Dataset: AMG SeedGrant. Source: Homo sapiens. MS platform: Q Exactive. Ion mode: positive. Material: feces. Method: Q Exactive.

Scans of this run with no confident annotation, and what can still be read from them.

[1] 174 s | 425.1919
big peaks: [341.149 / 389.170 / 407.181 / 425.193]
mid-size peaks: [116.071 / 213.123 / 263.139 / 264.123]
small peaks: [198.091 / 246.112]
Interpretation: Low-mass fragments fit 116.071 C5H10NO2+.

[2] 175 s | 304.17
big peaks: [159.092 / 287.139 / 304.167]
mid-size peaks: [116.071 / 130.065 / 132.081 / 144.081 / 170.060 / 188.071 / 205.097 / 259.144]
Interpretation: Low-mass fragments fit 144.081 C10H10N+, 132.081 C9H10N+, 130.065 C9H8N+, 116.071 C5H10NO2+.

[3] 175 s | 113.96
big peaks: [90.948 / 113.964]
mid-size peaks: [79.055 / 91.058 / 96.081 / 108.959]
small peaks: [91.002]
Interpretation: No confident match or formula.

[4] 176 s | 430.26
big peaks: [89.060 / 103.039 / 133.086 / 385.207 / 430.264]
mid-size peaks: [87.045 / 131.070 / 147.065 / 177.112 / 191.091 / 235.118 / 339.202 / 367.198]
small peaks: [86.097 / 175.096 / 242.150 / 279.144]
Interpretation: Low-mass fragments fit 133.086 C6H13O3+, 131.070 C6H11O3+, 103.039 C4H7O3+, 89.060 C4H9O2+, 87.045 C4H7O2+. Commonly read as 133.086 (polyethylene glycol unit), 89.060 (polyethylene glycol unit), though other structures fit.

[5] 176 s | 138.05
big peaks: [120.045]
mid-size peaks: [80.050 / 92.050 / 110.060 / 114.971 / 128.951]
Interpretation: No confident match or formula.

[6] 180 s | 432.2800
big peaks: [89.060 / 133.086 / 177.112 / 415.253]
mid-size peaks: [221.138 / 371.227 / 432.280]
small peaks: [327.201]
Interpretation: Low-mass fragments fit 133.086 C6H13O3+, 89.060 C4H9O2+. Commonly read as 133.086 (polyethylene glycol unit), 89.060 (polyethylene glycol unit), though other structures fit.

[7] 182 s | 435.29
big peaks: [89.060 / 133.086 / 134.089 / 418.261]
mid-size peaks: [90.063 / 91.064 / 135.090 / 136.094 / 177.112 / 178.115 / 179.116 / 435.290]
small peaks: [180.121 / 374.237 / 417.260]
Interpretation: Low-mass fragments fit 133.086 C6H13O3+, 89.060 C4H9O2+. Commonly read as 133.086 (polyethylene glycol unit), 89.060 (polyethylene glycol unit), though other structures fit.

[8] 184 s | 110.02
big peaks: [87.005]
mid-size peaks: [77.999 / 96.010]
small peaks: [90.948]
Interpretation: Reads as magnesium adduct ion (MgC2H4N3O+). Estimated probability 0.92.

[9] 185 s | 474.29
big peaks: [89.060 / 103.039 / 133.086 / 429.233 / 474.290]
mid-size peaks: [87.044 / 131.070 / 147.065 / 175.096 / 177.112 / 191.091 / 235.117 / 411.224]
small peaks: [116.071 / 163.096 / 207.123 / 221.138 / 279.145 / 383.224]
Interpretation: Low-mass fragments fit 133.086 C6H13O3+, 131.070 C6H11O3+, 116.071 C5H10NO2+, 103.039 C4H7O3+, 89.060 C4H9O2+, 87.044 C4H7O2+. Commonly read as 133.086 (polyethylene glycol unit), 89.060 (polyethylene glycol unit), though other structures fit.

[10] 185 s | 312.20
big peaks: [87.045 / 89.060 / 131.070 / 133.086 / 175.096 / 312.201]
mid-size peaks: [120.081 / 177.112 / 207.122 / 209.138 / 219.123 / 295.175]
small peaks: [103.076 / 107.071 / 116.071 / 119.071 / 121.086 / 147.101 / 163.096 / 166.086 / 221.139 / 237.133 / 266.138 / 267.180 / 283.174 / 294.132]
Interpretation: Low-mass fragments fit 133.086 C6H13O3+, 120.081 C8H10N+, 119.071 C5H11O3+, 116.071 C5H10NO2+, 107.071 C4H11O3+, 103.076 C5H11O2+, 89.060 C4H9O2+, 87.045 C4H7O2+. Commonly read as 133.086 (polyethylene glycol unit), 120.081 (phenylalanine immonium), 89.060 (polyethylene glycol unit), though other structures fit.

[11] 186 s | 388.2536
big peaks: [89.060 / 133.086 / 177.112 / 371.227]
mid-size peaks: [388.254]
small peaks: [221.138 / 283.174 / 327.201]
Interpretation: Low-mass fragments fit 133.086 C6H13O3+, 89.060 C4H9O2+. Commonly read as 133.086 (polyethylene glycol unit), 89.060 (polyethylene glycol unit), though other structures fit.

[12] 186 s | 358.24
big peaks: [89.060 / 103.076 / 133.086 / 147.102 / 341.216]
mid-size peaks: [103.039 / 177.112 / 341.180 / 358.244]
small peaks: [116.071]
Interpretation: Low-mass fragments fit 147.102 C7H15O3+, 133.086 C6H13O3+, 103.076 C5H11O2+, 103.039 C4H7O3+, 89.060 C4H9O2+. Commonly read as 133.086 (polyethylene glycol unit), 89.060 (polyethylene glycol unit), though other structures fit.

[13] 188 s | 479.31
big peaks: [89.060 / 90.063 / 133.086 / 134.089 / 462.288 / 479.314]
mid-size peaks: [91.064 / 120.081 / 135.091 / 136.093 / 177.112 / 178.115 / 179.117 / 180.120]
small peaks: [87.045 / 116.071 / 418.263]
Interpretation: Low-mass fragments fit 133.086 C6H13O3+, 120.081 C8H10N+, 89.060 C4H9O2+. Commonly read as 133.086 (polyethylene glycol unit), 89.060 (polyethylene glycol unit), though other structures fit.

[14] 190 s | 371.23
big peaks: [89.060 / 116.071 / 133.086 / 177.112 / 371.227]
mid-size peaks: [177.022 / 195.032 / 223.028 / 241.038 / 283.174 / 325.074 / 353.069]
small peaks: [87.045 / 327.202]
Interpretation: Low-mass fragments fit 133.086 C6H13O3+, 116.071 C5H10NO2+, 89.060 C4H9O2+. Commonly read as 133.086 (polyethylene glycol unit), 89.060 (polyethylene glycol unit), though other structures fit.

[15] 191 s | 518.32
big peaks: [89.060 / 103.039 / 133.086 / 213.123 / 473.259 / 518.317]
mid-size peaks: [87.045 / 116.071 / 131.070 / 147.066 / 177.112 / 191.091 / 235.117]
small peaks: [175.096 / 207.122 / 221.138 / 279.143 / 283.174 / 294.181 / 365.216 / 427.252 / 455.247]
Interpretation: Low-mass fragments fit 133.086 C6H13O3+, 131.070 C6H11O3+, 116.071 C5H10NO2+, 103.039 C4H7O3+, 89.060 C4H9O2+, 87.045 C4H7O2+. Commonly read as 133.086 (polyethylene glycol unit), 89.060 (polyethylene glycol unit), though other structures fit.

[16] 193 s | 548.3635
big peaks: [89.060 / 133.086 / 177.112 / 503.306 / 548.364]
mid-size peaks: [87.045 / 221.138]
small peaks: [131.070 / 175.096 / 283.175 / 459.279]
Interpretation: Low-mass fragments fit 133.086 C6H13O3+, 131.070 C6H11O3+, 89.060 C4H9O2+, 87.045 C4H7O2+. Commonly read as 133.086 (polyethylene glycol unit), 89.060 (polyethylene glycol unit), though other structures fit.

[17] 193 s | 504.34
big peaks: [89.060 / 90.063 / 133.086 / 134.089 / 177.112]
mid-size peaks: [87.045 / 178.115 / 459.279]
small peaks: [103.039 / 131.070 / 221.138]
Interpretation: Low-mass fragments fit 133.086 C6H13O3+, 89.060 C4H9O2+, 87.045 C4H7O2+. Commonly read as 133.086 (polyethylene glycol unit), 89.060 (polyethylene glycol unit), though other structures fit.

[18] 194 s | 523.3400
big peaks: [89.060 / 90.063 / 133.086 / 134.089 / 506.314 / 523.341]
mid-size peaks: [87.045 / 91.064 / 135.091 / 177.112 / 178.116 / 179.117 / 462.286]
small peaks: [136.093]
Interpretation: Low-mass fragments fit 133.086 C6H13O3+, 89.060 C4H9O2+, 87.045 C4H7O2+. Commonly read as 133.086 (polyethylene glycol unit), 89.060 (polyethylene glycol unit), though other structures fit.

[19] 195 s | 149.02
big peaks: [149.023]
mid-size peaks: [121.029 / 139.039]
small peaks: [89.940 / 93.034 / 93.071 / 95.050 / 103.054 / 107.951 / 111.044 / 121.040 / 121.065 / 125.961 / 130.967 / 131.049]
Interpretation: Low-mass fragments fit 93.034 C6H5O+.
